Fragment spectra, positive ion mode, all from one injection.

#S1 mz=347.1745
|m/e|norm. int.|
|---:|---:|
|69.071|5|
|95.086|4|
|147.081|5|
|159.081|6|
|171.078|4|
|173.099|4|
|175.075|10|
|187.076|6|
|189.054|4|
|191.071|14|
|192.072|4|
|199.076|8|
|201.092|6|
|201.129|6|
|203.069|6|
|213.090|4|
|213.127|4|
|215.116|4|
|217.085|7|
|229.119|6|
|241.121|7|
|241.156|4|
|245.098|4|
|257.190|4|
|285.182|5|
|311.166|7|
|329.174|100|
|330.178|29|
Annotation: Reads as calcium adduct ion (CaC13H32O6Na+). Eluted at 495 s.

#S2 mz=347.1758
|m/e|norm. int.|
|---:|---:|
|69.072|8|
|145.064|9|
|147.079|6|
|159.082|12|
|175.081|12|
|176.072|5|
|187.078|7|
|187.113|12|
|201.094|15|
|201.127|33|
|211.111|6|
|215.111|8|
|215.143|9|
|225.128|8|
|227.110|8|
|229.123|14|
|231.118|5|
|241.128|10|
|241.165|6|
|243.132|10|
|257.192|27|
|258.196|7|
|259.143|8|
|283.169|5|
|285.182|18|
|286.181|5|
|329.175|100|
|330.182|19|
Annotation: Reads as calcium adduct ion (CaC18H29NO3+). Eluted at 625 s.

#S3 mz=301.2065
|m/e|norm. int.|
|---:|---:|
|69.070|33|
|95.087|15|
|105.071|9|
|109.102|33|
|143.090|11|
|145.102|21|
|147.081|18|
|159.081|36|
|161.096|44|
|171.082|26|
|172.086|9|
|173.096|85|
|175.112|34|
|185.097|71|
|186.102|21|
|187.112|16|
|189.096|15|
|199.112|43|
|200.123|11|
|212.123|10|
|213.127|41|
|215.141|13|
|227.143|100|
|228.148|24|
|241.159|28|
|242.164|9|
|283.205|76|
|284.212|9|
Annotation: Reads as calcium adduct ion (CaC18H31N+). Eluted at 734 s.

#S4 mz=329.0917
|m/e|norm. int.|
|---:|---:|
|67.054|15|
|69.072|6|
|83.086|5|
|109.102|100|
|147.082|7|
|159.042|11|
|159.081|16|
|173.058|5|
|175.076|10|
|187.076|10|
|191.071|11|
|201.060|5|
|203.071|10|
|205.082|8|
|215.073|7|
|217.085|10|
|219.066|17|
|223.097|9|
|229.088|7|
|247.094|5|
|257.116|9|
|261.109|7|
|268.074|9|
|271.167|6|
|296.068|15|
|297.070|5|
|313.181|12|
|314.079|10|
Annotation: Reads as calcium adduct ion (CaC13H21O7+). Eluted at 813 s.

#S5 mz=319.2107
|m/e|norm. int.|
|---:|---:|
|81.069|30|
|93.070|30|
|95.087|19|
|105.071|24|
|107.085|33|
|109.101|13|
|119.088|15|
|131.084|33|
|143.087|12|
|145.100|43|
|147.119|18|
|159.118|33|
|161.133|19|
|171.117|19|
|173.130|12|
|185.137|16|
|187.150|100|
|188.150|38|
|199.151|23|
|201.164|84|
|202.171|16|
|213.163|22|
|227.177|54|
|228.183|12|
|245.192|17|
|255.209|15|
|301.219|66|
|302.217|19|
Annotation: Tentative composition C16H31O6+. This spectrum alone may not be enough to confirm it. Eluted at 1098 s.

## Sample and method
Sample origin: Eremophila glabra
Instrument: micrOTOF-Q II
This injection: phylogenetic clade: h14; material: leaf extract; setting: eremean
Project: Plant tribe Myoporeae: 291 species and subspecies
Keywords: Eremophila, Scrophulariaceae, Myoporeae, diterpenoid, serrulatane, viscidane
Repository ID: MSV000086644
